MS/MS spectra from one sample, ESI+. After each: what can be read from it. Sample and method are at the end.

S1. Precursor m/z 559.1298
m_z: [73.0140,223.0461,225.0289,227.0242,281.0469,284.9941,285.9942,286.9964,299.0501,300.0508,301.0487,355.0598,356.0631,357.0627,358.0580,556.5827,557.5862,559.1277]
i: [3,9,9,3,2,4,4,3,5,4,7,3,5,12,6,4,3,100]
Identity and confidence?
Tentative composition C26H25ClN6NaO3S+. A better scan would help confirm this. Confidence 0.71. RT = 5.1 min.
Ranked candidates for C26H25ClN6O3S [M+Na]+: N#CCCN(C1CCCC1)S(=O)(=O)c1ccc(Nc2ncc3c(n2)-c2ccc(Cl)cc2NC(=O)C3)cc1: 8%; [C-]#[N+]CCN(C1CCCC1)S(=O)(=O)c1ccc(Nc2ncc3c(n2)-c2ccc(Cl)cc2NC(=O)C3)cc1: 3%; something else: 89%

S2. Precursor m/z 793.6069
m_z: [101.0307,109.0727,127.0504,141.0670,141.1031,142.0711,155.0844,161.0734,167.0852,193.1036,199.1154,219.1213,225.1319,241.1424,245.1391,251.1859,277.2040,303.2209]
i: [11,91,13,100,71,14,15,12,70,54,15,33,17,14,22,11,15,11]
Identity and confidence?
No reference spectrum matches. No formula scored well. By mass alone: 127.0504 C5H7N2O2+. RT = 4.3 min

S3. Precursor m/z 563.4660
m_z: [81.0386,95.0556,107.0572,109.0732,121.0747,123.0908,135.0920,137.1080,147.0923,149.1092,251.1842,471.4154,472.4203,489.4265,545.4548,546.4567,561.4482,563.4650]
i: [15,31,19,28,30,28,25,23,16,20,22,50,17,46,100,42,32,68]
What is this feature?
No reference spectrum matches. No formula scored well. Precursor loses H2O to 545.4548. By mass alone: 147.0923 C9H11N2+, 135.0920 C8H11N2+. RT = 5.4 min

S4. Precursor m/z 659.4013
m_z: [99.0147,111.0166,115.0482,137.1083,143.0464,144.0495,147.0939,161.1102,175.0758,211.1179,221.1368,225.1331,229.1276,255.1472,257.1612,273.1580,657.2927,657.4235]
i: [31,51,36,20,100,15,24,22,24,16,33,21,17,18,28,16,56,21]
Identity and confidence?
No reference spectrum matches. No formula scored well. RT = 3.7 min

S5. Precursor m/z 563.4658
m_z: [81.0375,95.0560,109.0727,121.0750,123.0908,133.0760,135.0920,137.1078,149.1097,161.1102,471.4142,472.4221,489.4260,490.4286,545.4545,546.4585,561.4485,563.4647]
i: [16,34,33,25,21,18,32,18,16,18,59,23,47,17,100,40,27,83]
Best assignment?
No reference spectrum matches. Formula candidates: C30H63N2O7+, score 0.55. If right, neutral C30H62N2O7, [M+H]+. Precursor loses H2O to 545.4545. By mass alone: 137.1078 C8H13N2+, 135.0920 C8H11N2+, 133.0760 C8H9N2+. RT = 5.4 min

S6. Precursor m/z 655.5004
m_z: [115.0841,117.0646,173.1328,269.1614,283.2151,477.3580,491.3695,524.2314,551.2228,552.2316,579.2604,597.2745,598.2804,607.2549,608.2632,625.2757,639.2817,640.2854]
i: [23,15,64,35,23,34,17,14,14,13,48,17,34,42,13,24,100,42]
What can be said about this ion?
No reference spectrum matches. No formula scored well. By mass alone: 173.1328 C13H17+. RT = 3.9 min

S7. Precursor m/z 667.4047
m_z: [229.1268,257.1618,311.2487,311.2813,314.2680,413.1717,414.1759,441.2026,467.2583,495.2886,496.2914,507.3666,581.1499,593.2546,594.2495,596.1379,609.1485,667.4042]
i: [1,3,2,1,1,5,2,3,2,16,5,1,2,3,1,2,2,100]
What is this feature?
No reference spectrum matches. No formula scored well. RT = 3.9 min

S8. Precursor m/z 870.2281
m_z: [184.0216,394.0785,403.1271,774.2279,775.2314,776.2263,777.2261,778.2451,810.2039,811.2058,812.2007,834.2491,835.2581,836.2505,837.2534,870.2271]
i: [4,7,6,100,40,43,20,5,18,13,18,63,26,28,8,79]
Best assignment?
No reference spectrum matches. No formula scored well. Precursor loses HCl to 834.2491, C2H4O2 to 810.2039. RT = 3.6 min

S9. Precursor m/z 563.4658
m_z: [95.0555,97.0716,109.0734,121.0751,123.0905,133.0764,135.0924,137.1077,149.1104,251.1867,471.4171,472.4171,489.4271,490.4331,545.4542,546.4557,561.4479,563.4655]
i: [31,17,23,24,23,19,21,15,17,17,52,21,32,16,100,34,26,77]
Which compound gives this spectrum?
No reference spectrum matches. No formula scored well. Precursor loses H2O to 545.4542. By mass alone: 137.1077 C8H13N2+, 133.0764 C8H9N2+. RT = 5.5 min

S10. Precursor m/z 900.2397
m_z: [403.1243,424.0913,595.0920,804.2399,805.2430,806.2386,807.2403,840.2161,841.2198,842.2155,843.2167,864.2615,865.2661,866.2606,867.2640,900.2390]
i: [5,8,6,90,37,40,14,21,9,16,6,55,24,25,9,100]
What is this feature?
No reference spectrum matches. No formula scored well. Precursor loses HCl to 864.2615, C2H4O2 to 840.2161. RT = 2.7 min

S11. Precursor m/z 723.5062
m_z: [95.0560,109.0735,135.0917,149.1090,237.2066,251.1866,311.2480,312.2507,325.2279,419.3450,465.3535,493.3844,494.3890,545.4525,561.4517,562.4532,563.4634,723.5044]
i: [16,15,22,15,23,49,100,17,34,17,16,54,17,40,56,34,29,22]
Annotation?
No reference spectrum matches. No formula scored well. Precursor loses C6H10O5 to 561.4517. By mass alone: 135.0917 C8H11N2+. RT = 5.4 min

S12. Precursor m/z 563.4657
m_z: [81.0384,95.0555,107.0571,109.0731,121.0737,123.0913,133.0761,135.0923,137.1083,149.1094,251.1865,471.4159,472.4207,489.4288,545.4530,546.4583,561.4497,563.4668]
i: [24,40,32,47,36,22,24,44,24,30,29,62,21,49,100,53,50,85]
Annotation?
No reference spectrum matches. Formula candidates: C30H63N2O7+, score 0.36. Precursor loses H2O to 545.4530. By mass alone: 135.0923 C8H11N2+, 133.0761 C8H9N2+, 123.0913 C7H11N2+. RT = 5.5 min

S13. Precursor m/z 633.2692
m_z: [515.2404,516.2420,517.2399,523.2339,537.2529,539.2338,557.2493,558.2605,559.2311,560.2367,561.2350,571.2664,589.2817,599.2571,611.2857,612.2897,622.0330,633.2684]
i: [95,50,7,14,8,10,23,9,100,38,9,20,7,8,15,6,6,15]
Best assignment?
Tentative composition C35H38N4NaO6+. Confidence 0.58. RT = 2.7 min

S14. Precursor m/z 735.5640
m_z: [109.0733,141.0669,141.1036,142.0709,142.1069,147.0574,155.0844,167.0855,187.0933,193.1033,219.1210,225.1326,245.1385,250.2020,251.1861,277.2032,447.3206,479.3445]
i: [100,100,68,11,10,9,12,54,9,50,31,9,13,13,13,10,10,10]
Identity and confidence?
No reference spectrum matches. No formula scored well. RT = 4.1 min

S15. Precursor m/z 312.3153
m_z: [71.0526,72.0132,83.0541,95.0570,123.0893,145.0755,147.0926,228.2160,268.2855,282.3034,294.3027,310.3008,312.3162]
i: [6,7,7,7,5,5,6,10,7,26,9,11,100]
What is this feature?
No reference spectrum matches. No formula scored well. Precursor loses CH2O to 282.3034. RT = 3.5 min

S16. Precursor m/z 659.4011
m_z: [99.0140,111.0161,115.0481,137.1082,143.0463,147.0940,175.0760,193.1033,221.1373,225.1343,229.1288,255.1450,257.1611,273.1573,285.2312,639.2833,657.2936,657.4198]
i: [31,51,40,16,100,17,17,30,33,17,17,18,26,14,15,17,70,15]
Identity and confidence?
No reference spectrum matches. No formula scored well. RT = 3.7 min

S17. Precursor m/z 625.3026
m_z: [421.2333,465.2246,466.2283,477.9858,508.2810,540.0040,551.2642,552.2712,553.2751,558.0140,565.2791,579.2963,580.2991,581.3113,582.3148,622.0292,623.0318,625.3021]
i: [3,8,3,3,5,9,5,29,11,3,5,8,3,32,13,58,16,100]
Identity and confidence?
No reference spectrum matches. No formula scored well. Precursor loses CO2 to 581.3113, CH2O2 to 579.2963. RT = 3.8 min

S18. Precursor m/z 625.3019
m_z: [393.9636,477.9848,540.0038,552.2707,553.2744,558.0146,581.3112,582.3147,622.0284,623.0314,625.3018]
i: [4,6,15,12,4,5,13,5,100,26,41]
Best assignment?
Composition C36H41N4O6+; not identified further. A better scan would help confirm this. Much of the strong signal is not assigned to this ion. RT = 3.8 min

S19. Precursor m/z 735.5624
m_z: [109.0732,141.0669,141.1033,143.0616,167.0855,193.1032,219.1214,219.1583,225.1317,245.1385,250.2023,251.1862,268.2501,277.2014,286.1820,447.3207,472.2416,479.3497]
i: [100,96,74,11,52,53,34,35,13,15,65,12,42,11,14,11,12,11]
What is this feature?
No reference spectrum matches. No formula scored well. RT = 4.2 min

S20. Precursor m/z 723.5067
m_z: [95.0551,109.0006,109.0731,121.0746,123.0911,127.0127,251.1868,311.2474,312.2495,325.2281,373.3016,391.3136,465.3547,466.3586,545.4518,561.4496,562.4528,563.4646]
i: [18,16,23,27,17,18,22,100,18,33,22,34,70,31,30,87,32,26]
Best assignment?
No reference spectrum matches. No formula scored well. By mass alone: 123.0911 C7H11N2+. RT = 5.5 min

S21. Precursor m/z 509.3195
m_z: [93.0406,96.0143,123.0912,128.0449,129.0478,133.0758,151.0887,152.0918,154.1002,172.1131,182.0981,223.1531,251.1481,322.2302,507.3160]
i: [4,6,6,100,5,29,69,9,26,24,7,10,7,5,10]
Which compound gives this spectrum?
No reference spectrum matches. No formula scored well. By mass alone: 133.0758 C8H9N2+, 123.0912 C7H11N2+. RT = 3.1 min

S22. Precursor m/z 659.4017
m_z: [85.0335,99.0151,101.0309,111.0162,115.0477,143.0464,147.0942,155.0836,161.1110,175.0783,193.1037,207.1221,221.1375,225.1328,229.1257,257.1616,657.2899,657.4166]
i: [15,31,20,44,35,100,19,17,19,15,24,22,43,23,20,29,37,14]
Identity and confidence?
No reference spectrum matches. No formula scored well. RT = 3.6 min

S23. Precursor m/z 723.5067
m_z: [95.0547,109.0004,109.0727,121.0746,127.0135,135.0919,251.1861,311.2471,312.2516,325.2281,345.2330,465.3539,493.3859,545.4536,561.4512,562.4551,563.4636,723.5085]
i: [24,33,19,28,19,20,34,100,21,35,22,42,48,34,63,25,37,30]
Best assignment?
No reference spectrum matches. No formula scored well. Precursor loses C6H10O5 to 561.4512. By mass alone: 135.0919 C8H11N2+. RT = 5.5 min

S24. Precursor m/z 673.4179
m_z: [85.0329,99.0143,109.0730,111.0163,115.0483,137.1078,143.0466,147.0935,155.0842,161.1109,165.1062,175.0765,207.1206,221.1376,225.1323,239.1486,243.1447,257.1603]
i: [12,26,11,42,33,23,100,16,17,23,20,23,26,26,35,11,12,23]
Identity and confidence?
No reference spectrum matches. No formula scored well. By mass alone: 137.1078 C8H13N2+. RT = 4.1 min

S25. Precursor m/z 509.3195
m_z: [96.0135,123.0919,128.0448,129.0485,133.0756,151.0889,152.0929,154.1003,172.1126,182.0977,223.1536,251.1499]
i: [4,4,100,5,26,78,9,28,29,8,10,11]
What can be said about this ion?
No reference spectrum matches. No formula scored well. By mass alone: 172.1126 C12H14N+, 133.0756 C8H9N2+. RT = 3.0 min

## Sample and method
Organism or sample type: Moorena bouillonii
Acquired on: impact HD
Material: cyanobacterial biomass
Shrimp association: shrimp
Extract: dichloromethane-methanol (2:1)
Setting: Solomon Islands
Project: Moorena bouillonii extracts
